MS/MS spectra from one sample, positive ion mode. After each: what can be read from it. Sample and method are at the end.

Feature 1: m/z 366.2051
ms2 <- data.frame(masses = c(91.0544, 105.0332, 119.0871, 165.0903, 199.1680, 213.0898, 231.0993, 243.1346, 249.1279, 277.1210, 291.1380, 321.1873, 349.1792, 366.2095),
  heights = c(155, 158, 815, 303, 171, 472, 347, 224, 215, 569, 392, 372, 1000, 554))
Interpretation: Losses from the precursor: NH3 to 349.1792. Fragments with one fitting formula: 91.0544 C7H7+. Possible markers: 91.0544 (benzyl or tropylium). No confident formula. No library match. Observed at 1.0 min.

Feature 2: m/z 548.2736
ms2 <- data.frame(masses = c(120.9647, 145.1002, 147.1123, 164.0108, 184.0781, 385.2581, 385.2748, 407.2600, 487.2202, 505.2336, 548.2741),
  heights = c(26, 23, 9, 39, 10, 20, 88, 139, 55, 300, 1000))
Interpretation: Tentatively the lipid LPE 22:6 (C27H44NO7P, [M+Na]+). Estimated probability 0.67. Observed at 1.2 min.
Fragment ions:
  407.2600 C23H38NO3P+•
  487.2202 C25H37NaO6P+ (C2H7NO lost)
  505.2336 C25H39NaO7P+ (C2H5N lost)
  548.2741 C27H44NNaO7P+ precursor

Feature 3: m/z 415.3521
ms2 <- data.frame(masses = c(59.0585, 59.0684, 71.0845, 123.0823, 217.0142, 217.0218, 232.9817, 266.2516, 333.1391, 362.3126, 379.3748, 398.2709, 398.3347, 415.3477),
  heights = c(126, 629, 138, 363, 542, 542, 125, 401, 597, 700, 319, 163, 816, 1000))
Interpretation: Losses from the precursor: HCl to 379.3748. Fragments with one fitting formula: 71.0845 C5H11+. No confident formula. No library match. Observed at 1.4 min.

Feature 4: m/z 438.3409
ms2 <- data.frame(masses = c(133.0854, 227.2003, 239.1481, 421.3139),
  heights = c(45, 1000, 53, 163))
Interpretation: Likely CCCCCCCCCCCC(=O)OCCOCCOCCOCCOCCO or a close isomer (C22H44O7, [M+NH4]+). Likely class: Fatty Acyls. Estimated probability 0.73. Observed at 1.4 min.
Structure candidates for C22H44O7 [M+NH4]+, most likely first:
  CCCCCCCCCCCC(=O)OCCOCCOCCOCCOCCO (0.73)
  other (0.27)
Fragment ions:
  133.0854 C6H13O3+
  227.2003 C14H27O2+
  239.1481 C10H23O6+
  421.3139 C22H45O7+ (NH3 lost)

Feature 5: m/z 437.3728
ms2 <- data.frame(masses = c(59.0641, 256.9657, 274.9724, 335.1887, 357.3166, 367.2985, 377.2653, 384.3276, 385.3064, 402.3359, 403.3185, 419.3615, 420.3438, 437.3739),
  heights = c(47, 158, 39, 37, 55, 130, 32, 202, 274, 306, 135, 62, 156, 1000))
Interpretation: Losses from the precursor: H2O + NH3 to 402.3359. No confident formula. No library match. Observed at 1.0 min.

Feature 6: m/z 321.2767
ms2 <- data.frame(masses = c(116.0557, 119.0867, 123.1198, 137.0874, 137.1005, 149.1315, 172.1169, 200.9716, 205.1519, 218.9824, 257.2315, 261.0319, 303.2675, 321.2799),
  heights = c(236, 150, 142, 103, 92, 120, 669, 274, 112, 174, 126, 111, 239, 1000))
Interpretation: Losses from the precursor: H2O to 303.2675. Fragments with one fitting formula: 119.0867 C9H11+. No confident formula. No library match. Observed at 1.4 min.

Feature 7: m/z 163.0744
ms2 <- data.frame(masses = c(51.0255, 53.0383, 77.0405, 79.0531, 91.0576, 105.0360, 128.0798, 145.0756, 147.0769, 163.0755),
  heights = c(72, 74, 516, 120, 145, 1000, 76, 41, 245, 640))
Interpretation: Best ion formula, uncertain: C10H11O2+. This spectrum alone may not be enough to confirm it. Some main peaks are unassigned, so the spectrum may be mixed. Observed at 1.0 min.

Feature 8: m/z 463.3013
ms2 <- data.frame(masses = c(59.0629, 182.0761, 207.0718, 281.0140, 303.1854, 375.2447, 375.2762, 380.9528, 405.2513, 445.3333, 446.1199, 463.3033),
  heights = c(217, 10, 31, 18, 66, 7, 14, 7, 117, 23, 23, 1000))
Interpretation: Best ion formula, uncertain: C25H44NaO6+. This ion alone may not settle the call. Observed at 1.3 min.

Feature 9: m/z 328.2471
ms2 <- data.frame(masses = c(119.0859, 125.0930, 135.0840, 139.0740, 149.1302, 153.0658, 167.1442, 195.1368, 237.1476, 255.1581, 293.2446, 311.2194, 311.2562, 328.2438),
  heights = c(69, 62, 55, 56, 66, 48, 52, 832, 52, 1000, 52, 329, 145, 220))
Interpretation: Best ion formula, uncertain: C18H34NO4+. This spectrum alone may not be enough to confirm it. Estimated probability 0.55. Observed at 1.2 min.
Fragment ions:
  119.0859 C9H11+
  167.1442 C11H19O+
  195.1368 C12H19O2+
  255.1581 C14H23O4+ (C4H11N lost)

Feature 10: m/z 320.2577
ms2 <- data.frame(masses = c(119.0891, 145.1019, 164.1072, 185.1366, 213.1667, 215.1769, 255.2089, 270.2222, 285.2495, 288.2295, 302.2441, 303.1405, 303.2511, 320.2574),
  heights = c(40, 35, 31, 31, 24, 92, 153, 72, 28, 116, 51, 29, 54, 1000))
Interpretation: Ion formula C20H34NO2+; adduct and structure open. Observed at 1.2 min.

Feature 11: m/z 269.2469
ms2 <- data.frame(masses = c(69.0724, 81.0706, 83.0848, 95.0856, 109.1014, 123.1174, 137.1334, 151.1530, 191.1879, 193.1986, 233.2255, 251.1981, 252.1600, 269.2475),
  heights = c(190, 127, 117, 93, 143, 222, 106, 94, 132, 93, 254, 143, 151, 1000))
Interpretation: Ion formula C17H33O2+; adduct and structure open. Observed at 1.1 min.

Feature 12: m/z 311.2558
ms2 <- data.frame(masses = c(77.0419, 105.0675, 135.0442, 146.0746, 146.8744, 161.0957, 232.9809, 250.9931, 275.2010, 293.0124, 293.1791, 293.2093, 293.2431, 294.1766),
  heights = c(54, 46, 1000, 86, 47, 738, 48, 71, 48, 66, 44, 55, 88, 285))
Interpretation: Best ion formula, uncertain: C19H35O3+. This scan alone may not settle the call. Observed at 1.1 min.

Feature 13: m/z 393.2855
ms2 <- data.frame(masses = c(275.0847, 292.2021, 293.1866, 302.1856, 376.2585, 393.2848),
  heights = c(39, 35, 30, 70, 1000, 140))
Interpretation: Tentatively CC(C)(C)C(=O)Nc1cc(NC(=O)C(C)(C)C)cc(NC(=O)C(C)(C)C)c1 (C21H33N3O3, [M+NH4]+). Likely class: Benzene and substituted derivatives. Estimated probability 0.59. Observed at 1.0 min.
Structure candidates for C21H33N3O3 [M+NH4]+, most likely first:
  CC(C)(C)C(=O)Nc1cc(NC(=O)C(C)(C)C)cc(NC(=O)C(C)(C)C)c1 (0.59)
  other (0.41)
Fragment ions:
  376.2585 C21H34N3O3+ (NH3 lost)
  393.2848 C21H37N4O3+ precursor

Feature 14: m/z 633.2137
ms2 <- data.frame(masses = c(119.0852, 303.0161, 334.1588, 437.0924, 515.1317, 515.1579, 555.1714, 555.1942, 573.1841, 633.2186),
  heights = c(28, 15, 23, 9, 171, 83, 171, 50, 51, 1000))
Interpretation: Losses from the precursor: C6H6 to 555.1714. Fragments with one fitting formula: 119.0852 C9H11+. No confident formula. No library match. Observed at 1.3 min.

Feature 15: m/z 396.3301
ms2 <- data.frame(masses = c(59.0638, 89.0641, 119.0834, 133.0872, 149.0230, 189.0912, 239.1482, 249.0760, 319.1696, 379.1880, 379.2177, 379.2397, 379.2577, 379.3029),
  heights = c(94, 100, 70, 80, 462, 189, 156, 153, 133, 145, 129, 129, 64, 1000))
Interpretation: Ion formula C20H46NO6+; adduct and structure open. This scan alone may not settle the call. Observed at 1.2 min.

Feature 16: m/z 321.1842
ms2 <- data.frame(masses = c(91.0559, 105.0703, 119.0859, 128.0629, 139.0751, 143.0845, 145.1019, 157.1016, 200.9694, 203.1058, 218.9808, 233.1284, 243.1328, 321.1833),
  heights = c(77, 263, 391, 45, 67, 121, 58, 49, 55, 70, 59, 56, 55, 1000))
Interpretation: Fragments with one fitting formula: 157.1016 C12H13+, 145.1019 C11H13+, 119.0859 C9H11+, 105.0703 C8H9+. No confident formula. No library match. Observed at 1.1 min.

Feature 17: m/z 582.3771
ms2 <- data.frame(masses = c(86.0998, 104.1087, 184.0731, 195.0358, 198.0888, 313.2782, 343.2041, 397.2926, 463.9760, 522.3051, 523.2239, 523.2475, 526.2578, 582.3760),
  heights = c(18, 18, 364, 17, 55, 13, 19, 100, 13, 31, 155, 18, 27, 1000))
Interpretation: Tentatively the lipid PC 20:0;O (C28H56NO9P, [M+H]+). Estimated probability 0.61. Observed at 1.3 min.
Fragment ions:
  184.0731 C5H15NO4P+
  198.0888 C6H17NO4P+
  397.2926 C23H41O5+
  582.3760 C28H57NO9P+ precursor

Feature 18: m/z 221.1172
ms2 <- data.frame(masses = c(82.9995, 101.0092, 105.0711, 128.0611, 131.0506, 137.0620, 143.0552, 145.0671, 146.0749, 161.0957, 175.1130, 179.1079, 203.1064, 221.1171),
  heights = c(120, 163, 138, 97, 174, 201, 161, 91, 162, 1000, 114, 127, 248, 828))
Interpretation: Best ion formula, uncertain: C13H17O3+. This spectrum alone may not be enough to confirm it. Estimated probability 0.65. Observed at 1.0 min.
Fragment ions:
  105.0711 C8H9+
  161.0957 C11H13O+ (C2H4O2 lost)
  175.1130 C12H15O+ (CH2O2 lost)
  179.1079 C11H15O2+ (C2H2O lost)
  203.1064 C13H15O2+ (H2O lost)
  221.1171 C13H17O3+ precursor

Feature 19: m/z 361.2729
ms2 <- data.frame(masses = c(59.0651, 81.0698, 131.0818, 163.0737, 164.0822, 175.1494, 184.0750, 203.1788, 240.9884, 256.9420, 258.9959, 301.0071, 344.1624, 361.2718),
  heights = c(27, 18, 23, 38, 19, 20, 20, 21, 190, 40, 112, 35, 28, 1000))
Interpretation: Best ion formula, uncertain: C23H37O3+. This scan alone may not settle the call. Observed at 1.3 min.

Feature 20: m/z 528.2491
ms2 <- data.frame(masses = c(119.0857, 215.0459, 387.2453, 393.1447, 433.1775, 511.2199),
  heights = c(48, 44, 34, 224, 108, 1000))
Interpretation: Best ion formula, uncertain: C29H39NO6P+. This scan alone may not settle the call. Observed at 1.1 min.

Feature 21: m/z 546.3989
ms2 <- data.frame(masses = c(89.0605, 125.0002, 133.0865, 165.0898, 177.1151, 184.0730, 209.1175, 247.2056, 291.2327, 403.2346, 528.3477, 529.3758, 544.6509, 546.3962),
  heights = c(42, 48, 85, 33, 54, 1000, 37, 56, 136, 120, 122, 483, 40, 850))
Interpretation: Losses from the precursor: NH3 to 529.3758. No confident formula. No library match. Observed at 1.5 min.

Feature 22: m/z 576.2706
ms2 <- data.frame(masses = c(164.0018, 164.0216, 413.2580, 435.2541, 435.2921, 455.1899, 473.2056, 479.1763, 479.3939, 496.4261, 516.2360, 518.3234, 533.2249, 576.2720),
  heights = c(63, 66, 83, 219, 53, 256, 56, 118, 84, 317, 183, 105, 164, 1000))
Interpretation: Losses from the precursor: C2H8NO4P to 435.2541. No confident formula. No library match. Observed at 1.4 min.

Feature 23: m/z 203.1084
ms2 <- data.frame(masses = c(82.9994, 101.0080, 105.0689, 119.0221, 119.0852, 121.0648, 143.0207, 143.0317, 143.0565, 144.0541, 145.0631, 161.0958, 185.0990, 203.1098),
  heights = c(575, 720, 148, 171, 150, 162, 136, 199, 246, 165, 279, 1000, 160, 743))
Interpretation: Losses from the precursor: H2O to 185.0990. No confident formula. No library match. Observed at 1.0 min.

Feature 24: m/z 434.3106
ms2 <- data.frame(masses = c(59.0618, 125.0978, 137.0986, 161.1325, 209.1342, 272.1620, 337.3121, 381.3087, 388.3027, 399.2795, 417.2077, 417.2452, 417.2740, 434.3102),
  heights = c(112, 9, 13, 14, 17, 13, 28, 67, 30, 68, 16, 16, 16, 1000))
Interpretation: Best ion formula, uncertain: C23H40N5O3+. This ion alone may not settle the call. Observed at 1.0 min.

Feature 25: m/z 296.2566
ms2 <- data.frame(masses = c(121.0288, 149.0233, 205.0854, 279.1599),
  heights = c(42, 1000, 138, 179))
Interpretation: Best ion formula, uncertain: C18H34NO2+. This scan alone may not settle the call. Some main peaks are unassigned, so the spectrum may be mixed. Observed at 1.1 min.

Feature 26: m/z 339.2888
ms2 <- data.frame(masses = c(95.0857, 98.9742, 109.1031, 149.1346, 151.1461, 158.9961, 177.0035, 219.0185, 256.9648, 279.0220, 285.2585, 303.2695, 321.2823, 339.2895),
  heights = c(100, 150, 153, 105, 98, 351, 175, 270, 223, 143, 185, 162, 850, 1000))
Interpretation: Ion formula C21H39O3+; adduct and structure open. Observed at 1.3 min.

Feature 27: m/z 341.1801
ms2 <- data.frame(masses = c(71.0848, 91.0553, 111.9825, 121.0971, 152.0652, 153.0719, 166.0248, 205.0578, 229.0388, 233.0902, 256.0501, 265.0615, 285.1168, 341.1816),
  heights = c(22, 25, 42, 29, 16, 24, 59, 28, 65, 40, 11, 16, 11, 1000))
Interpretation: Fragments with one fitting formula: 121.0971 C4H13N2O2+, 91.0553 C7H7+, 71.0848 C5H11+. Possible markers: 91.0553 (benzyl or tropylium). No confident formula. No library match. Observed at 1.5 min.

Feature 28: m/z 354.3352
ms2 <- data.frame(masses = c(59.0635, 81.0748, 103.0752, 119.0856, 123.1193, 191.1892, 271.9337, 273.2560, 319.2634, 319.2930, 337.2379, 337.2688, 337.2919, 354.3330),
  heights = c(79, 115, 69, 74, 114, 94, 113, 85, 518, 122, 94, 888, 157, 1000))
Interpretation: Fragments with one fitting formula: 119.0856 C9H11+. No confident formula. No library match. Observed at 1.4 min.

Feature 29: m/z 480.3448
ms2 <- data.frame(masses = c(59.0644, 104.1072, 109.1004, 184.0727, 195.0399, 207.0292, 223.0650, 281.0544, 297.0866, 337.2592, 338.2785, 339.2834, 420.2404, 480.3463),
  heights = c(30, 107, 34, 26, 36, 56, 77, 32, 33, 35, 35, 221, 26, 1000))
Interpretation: Likely the lipid LPC O-16:1 (C24H50NO6P, [M+H]+). Estimated probability 0.73. Observed at 1.4 min.
Fragment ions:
  104.1072 C5H14NO+
  109.1004 C8H13+
  184.0727 C5H15NO4P+
  480.3463 C24H51NO6P+ precursor

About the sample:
Source: Mus musculus
Genotype: db/db diabetic
Health: diabetic
Material: Kidney
Method: positive ion mode
Project: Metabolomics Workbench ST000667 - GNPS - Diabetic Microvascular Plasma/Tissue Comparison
